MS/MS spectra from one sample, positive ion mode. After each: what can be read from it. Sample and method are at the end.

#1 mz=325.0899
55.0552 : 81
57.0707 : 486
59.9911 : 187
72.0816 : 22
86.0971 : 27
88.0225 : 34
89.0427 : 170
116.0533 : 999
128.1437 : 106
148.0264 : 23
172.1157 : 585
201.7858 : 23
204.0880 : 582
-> Low-mass fragments fit 57.0707 C4H9+. Retention time: 41.9 min.

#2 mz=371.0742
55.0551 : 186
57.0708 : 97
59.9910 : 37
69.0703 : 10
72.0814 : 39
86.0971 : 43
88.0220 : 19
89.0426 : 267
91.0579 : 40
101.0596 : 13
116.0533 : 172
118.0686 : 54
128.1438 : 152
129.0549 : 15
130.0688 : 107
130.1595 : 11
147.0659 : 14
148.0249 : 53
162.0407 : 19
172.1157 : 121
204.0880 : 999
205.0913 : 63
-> Low-mass fragments fit 128.1438 C8H18N+, 57.0708 C4H9+, 55.0551 C4H7+. Retention time: 41.9 min.

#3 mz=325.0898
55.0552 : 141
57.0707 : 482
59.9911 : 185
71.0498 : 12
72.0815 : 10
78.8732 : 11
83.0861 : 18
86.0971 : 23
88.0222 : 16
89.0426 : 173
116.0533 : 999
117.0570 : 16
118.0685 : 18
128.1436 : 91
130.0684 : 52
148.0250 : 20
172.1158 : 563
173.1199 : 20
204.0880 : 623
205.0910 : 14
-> Low-mass fragments fit 57.0707 C4H9+. Retention time: 41.9 min.

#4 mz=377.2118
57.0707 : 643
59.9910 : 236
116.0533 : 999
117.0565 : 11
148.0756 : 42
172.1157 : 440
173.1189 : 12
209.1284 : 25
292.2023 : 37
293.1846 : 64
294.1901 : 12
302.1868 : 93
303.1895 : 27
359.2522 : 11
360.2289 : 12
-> Ion formula probably C18H37N2S3+. Estimated probability 0.67. Retention time: 41.9 min.
Annotated peaks: 57.0707 C4H9+; 59.9910 CH2NS+; 116.0533 C5H10NS+; 172.1157 C9H18NS+
Chance of each structure for C18H36N2S3 [M+H]+: dibutylcarbamothioyl N,N-dibutylcarbamodithioate, CCCCN(CCCC)C(=S)SC(=S)N(CCCC)CCCC (0.30); CC(C)CN(CC(C)C)C(=S)SC(=S)N(CC(C)C)CC(C)C (0.13); other (0.57)

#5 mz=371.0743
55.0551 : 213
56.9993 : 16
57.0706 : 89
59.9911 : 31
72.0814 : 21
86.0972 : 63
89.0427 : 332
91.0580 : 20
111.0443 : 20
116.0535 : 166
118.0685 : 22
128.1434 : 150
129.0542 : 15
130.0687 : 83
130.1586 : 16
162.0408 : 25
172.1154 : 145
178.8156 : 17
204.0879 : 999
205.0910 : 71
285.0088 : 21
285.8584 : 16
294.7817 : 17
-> Low-mass fragments fit 86.0972 C5H12N+, 57.0706 C4H9+, 55.0551 C4H7+. Retention time: 41.9 min.

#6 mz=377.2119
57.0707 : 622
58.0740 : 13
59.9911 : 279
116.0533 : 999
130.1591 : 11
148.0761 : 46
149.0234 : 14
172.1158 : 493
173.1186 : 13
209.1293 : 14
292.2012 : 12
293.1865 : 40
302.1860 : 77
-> Ion formula probably C18H37N2S3+. Estimated probability 0.67. Retention time: 41.8 min.
Annotated peaks: 57.0707 C4H9+; 59.9911 CH2NS+; 116.0533 C5H10NS+; 172.1158 C9H18NS+
Chance of each structure for C18H36N2S3 [M+H]+: dibutylcarbamothioyl N,N-dibutylcarbamodithioate, CCCCN(CCCC)C(=S)SC(=S)N(CCCC)CCCC (0.30); CC(C)CN(CC(C)C)C(=S)SC(=S)N(CC(C)C)CC(C)C (0.13); other (0.57)

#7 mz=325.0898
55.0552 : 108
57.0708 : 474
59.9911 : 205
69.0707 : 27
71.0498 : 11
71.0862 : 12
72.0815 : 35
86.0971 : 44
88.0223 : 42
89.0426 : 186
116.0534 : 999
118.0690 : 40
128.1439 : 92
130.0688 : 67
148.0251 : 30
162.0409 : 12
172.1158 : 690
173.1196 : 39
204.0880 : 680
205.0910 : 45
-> Low-mass fragments fit 57.0708 C4H9+. Retention time: 41.9 min.

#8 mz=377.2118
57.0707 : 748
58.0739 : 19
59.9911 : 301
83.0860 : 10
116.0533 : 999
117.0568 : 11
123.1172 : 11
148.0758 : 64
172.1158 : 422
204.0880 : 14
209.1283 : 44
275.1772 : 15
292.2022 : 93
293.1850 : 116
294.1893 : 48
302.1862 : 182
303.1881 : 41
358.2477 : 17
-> Ion formula probably C18H37N2S3+. Estimated probability 0.67. Retention time: 41.9 min.
Annotated peaks: 57.0707 C4H9+; 59.9911 CH2NS+; 116.0533 C5H10NS+; 172.1158 C9H18NS+
Chance of each structure for C18H36N2S3 [M+H]+: dibutylcarbamothioyl N,N-dibutylcarbamodithioate, CCCCN(CCCC)C(=S)SC(=S)N(CCCC)CCCC (0.30); CC(C)CN(CC(C)C)C(=S)SC(=S)N(CC(C)C)CC(C)C (0.13); other (0.57)

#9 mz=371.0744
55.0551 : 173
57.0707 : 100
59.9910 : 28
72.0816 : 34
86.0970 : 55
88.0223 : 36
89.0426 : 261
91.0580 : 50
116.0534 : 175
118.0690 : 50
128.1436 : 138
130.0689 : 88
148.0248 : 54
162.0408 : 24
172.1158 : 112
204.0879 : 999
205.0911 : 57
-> Low-mass fragments fit 128.1436 C8H18N+, 86.0970 C5H12N+, 57.0707 C4H9+, 55.0551 C4H7+. Retention time: 41.9 min.

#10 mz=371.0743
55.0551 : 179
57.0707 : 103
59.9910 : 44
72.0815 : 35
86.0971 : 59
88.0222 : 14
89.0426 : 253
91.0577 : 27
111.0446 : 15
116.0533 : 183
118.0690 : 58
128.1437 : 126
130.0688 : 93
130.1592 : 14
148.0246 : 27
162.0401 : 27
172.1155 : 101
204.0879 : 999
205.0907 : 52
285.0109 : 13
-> Low-mass fragments fit 128.1437 C8H18N+, 86.0971 C5H12N+, 57.0707 C4H9+, 55.0551 C4H7+. Retention time: 41.9 min.

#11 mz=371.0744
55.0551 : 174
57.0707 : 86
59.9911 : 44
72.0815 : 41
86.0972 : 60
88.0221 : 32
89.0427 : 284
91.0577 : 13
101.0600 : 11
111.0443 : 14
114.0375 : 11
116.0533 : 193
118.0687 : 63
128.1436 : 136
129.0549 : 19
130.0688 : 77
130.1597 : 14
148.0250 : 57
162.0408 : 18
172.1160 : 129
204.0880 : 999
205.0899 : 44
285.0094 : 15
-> Low-mass fragments fit 128.1436 C8H18N+, 86.0972 C5H12N+, 57.0707 C4H9+, 55.0551 C4H7+. Retention time: 41.9 min.

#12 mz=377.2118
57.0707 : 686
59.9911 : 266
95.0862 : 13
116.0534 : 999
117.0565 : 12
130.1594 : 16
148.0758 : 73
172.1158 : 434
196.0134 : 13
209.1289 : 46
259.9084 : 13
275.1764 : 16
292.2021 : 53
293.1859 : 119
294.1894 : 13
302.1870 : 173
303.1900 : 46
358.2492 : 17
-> Ion formula probably C18H37N2S3+. Estimated probability 0.67. Retention time: 41.9 min.
Annotated peaks: 57.0707 C4H9+; 59.9911 CH2NS+; 116.0534 C5H10NS+; 172.1158 C9H18NS+
Chance of each structure for C18H36N2S3 [M+H]+: dibutylcarbamothioyl N,N-dibutylcarbamodithioate, CCCCN(CCCC)C(=S)SC(=S)N(CCCC)CCCC (0.30); CC(C)CN(CC(C)C)C(=S)SC(=S)N(CC(C)C)CC(C)C (0.13); other (0.57)

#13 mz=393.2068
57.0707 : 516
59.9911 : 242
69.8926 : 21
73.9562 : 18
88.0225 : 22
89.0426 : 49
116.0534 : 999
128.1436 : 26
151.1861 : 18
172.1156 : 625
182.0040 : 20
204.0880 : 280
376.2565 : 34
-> Likely formula C18H36N2OS3 ([M+H]+, ion C18H37N2OS3+). Estimated probability 0.89. Retention time: 41.9 min.
Annotated peaks: 57.0707 C4H9+; 59.9911 CH2NS+; 89.0426 C4H9S+; 116.0534 C5H10NS+; 172.1156 C9H18NS+; 204.0880 C9H18NS2+
Chance of each structure for C18H36N2OS3 [M+H]+: CCCCN(CCCC)C(=O)SSC(=S)N(CCCC)CCCC (in silico) (0.16); CCCCN(CCCC)C(=S)S(=O)C(=S)N(CCCC)CCCC (in silico) (0.03); other (0.81)

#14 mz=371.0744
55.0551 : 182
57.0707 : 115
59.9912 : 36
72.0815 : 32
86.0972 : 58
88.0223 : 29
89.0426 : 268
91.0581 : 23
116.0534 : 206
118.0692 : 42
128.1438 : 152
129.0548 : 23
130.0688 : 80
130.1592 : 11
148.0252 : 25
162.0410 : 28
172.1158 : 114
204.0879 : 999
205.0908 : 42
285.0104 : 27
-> Low-mass fragments fit 128.1438 C8H18N+, 86.0972 C5H12N+, 57.0707 C4H9+, 55.0551 C4H7+. Retention time: 41.8 min.

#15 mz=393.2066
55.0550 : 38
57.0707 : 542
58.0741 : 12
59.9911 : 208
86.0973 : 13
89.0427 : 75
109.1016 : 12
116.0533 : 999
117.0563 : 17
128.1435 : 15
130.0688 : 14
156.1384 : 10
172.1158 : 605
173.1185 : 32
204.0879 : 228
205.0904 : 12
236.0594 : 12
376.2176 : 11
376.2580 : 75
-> Likely formula C18H36N2OS3 ([M+H]+, ion C18H37N2OS3+). Estimated probability 0.89. Retention time: 41.9 min.
Annotated peaks: 57.0707 C4H9+; 59.9911 CH2NS+; 89.0427 C4H9S+; 116.0533 C5H10NS+; 172.1158 C9H18NS+; 204.0879 C9H18NS2+
Chance of each structure for C18H36N2OS3 [M+H]+: CCCCN(CCCC)C(=O)SSC(=S)N(CCCC)CCCC (in silico) (0.16); CCCCN(CCCC)C(=S)S(=O)C(=S)N(CCCC)CCCC (in silico) (0.03); other (0.81)

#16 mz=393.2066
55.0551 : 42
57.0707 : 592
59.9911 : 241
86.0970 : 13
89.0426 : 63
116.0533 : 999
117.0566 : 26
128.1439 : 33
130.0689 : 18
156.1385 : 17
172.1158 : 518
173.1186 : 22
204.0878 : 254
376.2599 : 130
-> Likely formula C18H36N2OS3 ([M+H]+, ion C18H37N2OS3+). Estimated probability 0.89. Retention time: 41.9 min.
Annotated peaks: 55.0551 C4H7+; 57.0707 C4H9+; 59.9911 CH2NS+; 89.0426 C4H9S+; 116.0533 C5H10NS+; 172.1158 C9H18NS+; 204.0878 C9H18NS2+
Chance of each structure for C18H36N2OS3 [M+H]+: CCCCN(CCCC)C(=O)SSC(=S)N(CCCC)CCCC (in silico) (0.16); CCCCN(CCCC)C(=S)S(=O)C(=S)N(CCCC)CCCC (in silico) (0.03); other (0.81)

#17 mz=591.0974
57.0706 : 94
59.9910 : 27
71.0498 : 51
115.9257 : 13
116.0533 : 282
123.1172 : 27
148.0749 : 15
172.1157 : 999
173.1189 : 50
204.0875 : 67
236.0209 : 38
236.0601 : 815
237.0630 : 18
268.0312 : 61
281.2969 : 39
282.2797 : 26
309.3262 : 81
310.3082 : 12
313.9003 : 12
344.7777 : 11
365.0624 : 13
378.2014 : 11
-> Low-mass fragments fit 71.0498 C4H7O+, 57.0706 C4H9+. Retention time: 41.9 min.

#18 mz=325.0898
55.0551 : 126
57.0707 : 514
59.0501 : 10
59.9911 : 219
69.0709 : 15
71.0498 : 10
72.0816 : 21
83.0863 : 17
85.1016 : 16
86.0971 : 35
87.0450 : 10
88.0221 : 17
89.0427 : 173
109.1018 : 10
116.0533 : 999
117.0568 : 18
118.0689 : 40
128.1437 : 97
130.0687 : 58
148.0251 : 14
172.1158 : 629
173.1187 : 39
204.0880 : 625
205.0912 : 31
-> Low-mass fragments fit 57.0707 C4H9+, 55.0551 C4H7+. Retention time: 41.9 min.

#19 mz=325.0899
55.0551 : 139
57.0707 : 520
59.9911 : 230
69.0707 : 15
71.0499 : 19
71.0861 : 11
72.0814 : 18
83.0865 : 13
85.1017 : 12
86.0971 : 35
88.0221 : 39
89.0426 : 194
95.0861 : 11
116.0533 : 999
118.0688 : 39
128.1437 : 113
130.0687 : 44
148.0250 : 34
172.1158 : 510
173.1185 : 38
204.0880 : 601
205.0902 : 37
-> Low-mass fragments fit 57.0707 C4H9+, 55.0551 C4H7+. Retention time: 41.8 min.

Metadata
Source given for the study: environmental samples
Study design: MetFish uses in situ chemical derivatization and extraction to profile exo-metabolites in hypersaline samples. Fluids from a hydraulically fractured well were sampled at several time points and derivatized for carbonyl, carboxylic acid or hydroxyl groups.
Method: hydroxyl derivatization
Data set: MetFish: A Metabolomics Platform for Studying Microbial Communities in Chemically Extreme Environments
